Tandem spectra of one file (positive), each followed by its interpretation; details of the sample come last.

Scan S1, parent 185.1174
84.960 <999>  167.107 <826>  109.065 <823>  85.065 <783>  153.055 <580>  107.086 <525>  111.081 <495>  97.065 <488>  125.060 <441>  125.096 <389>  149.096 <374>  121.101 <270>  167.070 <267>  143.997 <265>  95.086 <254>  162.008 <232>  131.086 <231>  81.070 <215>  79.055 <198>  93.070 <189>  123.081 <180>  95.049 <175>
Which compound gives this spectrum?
Assigned ions: 167.107 C10H15O2+, 109.065 C7H9O+, 85.065 C5H9O+. Ion C10H17O3+, likely [M+H]+ of C10H16O3; structure open. Confidence 0.83. Retention 78 s.

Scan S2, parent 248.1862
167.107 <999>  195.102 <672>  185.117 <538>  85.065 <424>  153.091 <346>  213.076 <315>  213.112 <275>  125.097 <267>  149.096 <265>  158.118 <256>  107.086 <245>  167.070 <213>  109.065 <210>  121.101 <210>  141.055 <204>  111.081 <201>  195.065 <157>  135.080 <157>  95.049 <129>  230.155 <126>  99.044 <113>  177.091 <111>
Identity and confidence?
Assigned ions: 185.117 C10H17O3+, 167.107 C10H15O2+, 158.118 C8H16NO2+, 153.091 C9H13O2+, 107.086 C8H11+, 85.065 C5H9O+. Ion formula probably C12H26NO4+. Confidence 0.85. Retention 79 s.

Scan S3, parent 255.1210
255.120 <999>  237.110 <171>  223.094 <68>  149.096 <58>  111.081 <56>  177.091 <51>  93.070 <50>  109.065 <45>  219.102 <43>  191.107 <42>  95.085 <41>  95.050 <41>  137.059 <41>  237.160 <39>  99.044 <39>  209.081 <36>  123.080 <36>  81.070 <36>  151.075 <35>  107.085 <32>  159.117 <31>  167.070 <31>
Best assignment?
Fragments: 237.110 C11H18NaO4+, 223.094 C10H16NaO4+. Ion formula probably C11H20NaO5+. Confidence 0.57. Retention 83 s.

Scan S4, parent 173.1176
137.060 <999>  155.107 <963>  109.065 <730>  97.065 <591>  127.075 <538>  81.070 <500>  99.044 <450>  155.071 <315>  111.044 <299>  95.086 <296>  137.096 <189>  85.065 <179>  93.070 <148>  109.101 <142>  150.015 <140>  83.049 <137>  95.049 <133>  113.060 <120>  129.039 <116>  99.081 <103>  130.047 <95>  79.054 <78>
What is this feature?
Peaks explained: 155.107 C9H15O2+, 109.065 C7H9O+, 97.065 C6H9O+. Ion C9H17O3+, likely [M+H]+ of C9H16O3; structure open. Confidence 0.81. Retention 92 s.

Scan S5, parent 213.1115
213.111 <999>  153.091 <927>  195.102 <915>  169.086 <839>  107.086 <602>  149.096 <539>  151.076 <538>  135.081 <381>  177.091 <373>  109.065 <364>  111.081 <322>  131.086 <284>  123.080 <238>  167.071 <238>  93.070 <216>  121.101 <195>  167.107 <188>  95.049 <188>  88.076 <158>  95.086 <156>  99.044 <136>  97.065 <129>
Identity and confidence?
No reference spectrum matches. Formula: undetermined. Mass differences fit H2O to 195.102, 2 H2O to 177.091, CH2O2 to 167.107, C2H4O2 to 153.091. By mass alone: 111.081 C7H11O+, 109.065 C7H9O+, 107.086 C8H11+. Retention 102 s.

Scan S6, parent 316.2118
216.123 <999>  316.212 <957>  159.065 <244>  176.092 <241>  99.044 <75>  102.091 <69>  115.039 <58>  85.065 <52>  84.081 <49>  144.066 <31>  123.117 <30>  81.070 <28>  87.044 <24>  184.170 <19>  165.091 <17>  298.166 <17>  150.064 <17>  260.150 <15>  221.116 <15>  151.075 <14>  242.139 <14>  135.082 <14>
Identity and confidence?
Peaks explained: 216.123 C10H18NO4+, 176.092 C7H14NO4+, 159.065 C7H11O4+. Tentatively COC(=O)CCC(=O)OCCN1C(C)(C)CC(O)CC1(C)C (C16H29NO5, [M+H]+). Confidence 0.65. Retention 105 s.
Chance of each structure for C16H29NO5 [M+H]+: 0.65 COC(=O)CCC(=O)OCCN1C(C)(C)CC(O)CC1(C)C; 0.06 C=C(CC(=O)OC)OOCCN1C(C)(C)CC(O)CC1(C)C; 0.03 COC(=O)CCC(=O)OCCN1C(C)(C)CCC(O)C1(C)C; 0.26 none of these

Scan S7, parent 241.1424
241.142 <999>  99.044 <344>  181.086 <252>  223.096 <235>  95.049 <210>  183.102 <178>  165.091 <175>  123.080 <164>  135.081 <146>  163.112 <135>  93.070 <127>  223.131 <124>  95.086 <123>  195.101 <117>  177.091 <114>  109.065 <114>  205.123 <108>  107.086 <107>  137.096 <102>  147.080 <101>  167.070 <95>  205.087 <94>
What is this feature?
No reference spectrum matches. Formula: undetermined. Mass differences fit H2O to 223.131, C2H6O to 195.101. By mass alone: 163.112 C11H15O+, 99.044 C5H7O2+, 95.049 C6H7O+. Retention 107 s.

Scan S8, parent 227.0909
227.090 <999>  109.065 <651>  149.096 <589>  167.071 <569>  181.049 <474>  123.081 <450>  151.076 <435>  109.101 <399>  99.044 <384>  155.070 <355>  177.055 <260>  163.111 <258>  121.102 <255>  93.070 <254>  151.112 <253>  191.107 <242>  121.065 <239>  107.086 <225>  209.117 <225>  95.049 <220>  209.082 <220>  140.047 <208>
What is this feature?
Ion C11H15O5+, likely [M+H]+ of C11H14O5; structure open. A better scan would help confirm this. Confidence 0.72. Retention 108 s.
Chance of each structure for C11H14O5 [M+H]+: 0.29 COc1cc(C(=O)CCO)cc(OC)c1O; 0.71 none of these

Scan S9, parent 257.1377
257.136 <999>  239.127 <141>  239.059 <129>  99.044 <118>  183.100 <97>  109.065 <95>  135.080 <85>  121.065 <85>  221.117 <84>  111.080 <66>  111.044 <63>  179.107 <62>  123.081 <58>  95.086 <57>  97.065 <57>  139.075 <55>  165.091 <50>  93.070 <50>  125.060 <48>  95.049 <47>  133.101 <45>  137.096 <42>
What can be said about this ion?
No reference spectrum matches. Formula: undetermined. Mass differences fit H2O to 239.127, 2 H2O to 221.117, C6H10O4 to 111.080, C6H10O5 to 95.086. By mass alone: 121.065 C8H9O+, 109.065 C7H9O+, 99.044 C5H7O2+. Retention 108 s.

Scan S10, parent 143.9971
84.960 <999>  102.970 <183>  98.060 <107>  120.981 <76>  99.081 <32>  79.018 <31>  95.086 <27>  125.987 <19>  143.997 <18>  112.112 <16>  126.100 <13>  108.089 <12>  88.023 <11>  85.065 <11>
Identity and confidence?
Reads as calcium adduct ion (CaC3H6NO3+). Confidence 0.58. Retention 109 s.

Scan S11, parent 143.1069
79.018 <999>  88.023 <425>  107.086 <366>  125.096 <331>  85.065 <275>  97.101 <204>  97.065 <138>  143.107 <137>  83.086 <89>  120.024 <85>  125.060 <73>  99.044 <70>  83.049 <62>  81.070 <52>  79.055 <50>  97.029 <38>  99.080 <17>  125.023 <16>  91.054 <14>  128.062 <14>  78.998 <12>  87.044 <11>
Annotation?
Assigned ions: 107.086 C8H11+, 97.101 C7H13+, 97.065 C6H9O+, 85.065 C5H9O+. Ion C8H15O2+, likely [M+H]+ of C8H14O2; structure open. Retention 113 s.

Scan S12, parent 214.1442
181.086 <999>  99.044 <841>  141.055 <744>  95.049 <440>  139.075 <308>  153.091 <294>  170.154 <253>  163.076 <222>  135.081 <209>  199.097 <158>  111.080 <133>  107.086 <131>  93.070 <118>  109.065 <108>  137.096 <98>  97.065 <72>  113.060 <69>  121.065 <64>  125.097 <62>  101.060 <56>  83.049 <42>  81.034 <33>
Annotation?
Ion formula C11H20NO3+; adduct and structure open. This ion alone may not settle the call. Confidence 0.97. Retention 113 s.

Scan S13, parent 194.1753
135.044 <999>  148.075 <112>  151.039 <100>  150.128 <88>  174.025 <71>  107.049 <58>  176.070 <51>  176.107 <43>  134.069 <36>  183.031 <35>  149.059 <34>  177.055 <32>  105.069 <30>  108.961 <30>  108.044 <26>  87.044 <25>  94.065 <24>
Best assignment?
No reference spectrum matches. Formula: undetermined. Retention 118 s.

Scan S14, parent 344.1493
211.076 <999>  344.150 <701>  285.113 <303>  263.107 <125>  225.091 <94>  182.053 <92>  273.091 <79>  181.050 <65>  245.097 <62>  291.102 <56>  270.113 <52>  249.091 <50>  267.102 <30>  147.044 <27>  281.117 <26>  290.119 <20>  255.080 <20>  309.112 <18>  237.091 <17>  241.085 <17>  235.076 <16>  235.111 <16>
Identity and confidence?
Fragment formulas: 285.113 C17H17O4+, 263.107 C18H15O2+, 225.091 C15H13O2+, 211.076 C14H11O2+. Ion formula probably C19H22NO5+. Confidence 0.84. Retention 119 s.

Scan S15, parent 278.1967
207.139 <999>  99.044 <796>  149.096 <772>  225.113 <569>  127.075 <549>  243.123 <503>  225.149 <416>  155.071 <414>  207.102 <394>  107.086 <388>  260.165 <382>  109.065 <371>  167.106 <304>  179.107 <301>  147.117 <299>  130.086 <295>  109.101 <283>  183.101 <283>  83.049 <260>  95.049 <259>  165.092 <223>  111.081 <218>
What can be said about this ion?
Assigned ions: 225.149 C13H21O3+, 207.139 C13H19O2+, 127.075 C7H11O2+, 99.044 C5H7O2+. Ion formula probably C13H28NO5+. Confidence 0.81. Retention 121 s.

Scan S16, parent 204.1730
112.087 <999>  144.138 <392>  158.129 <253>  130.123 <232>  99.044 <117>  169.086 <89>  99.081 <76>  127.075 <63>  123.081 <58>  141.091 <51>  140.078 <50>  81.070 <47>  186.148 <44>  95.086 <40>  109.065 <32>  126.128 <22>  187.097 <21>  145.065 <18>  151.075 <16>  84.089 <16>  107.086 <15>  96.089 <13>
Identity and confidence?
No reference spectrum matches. Formula: undetermined. Retention 125 s.

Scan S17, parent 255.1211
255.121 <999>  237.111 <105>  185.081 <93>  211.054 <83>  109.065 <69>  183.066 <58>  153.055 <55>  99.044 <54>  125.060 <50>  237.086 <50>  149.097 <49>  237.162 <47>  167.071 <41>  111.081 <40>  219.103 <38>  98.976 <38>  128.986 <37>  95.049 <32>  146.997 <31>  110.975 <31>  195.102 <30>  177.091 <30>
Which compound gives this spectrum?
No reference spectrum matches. Formula: undetermined. Mass differences fit H2O to 237.111. By mass alone: 153.055 C8H9O3+, 109.065 C7H9O+, 99.044 C5H7O2+. Retention 126 s.

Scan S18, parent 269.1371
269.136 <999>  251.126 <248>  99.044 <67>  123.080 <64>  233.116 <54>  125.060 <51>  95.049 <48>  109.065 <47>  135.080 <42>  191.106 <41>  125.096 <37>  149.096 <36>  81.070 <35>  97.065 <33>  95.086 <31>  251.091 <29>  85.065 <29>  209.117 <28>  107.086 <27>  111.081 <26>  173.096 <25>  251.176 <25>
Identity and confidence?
Ion formula probably C12H22NaO5+. A better scan would help confirm this. Confidence 0.55. Retention 126 s.

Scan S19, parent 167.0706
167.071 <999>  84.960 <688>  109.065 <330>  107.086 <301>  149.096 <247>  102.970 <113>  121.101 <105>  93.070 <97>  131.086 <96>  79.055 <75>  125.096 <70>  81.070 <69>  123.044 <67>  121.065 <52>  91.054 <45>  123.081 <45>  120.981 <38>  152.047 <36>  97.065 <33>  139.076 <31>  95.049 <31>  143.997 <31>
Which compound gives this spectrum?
Peaks explained: 109.065 C7H9O+, 93.070 C7H9+, 81.070 C6H9+, 79.055 C6H7+. Ion C9H11O3+, likely [M+H]+ of C9H10O3; structure open. Retention 129 s.

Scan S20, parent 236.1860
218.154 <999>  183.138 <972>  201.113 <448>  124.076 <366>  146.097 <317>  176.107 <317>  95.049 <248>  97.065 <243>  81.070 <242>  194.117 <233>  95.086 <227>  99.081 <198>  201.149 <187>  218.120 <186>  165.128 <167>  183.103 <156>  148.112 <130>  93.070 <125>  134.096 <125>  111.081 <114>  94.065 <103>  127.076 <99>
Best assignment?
Fragment formulas: 183.138 C11H19O2+, 124.076 C7H10NO+. Ion formula probably C11H26NO4+. Confidence 0.83. Retention 131 s.

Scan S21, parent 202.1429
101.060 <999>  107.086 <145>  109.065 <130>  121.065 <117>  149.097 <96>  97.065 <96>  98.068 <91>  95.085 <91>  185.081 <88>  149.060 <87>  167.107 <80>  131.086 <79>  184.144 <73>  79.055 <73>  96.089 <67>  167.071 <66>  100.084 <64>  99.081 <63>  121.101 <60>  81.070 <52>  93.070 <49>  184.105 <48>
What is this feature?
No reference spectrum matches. Formula: undetermined. By mass alone: 101.060 C5H9O2+, 97.065 C6H9O+, 95.085 C7H11+. Retention 132 s.

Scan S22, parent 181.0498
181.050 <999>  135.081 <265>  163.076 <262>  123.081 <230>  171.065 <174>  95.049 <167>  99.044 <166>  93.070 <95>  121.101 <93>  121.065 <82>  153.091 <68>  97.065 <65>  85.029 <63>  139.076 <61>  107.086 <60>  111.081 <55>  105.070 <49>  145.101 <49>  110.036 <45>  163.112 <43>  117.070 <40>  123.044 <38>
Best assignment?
Fragment formulas: 99.044 C5H7O2+, 97.065 C6H9O+, 95.049 C6H7O+, 93.070 C7H9+. Ion formula C9H9O4+; adduct and structure open. Retention 132 s.

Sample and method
Instrument: Q Exactive
Run type: blank
Dataset: Homechem LCMS data
Keywords: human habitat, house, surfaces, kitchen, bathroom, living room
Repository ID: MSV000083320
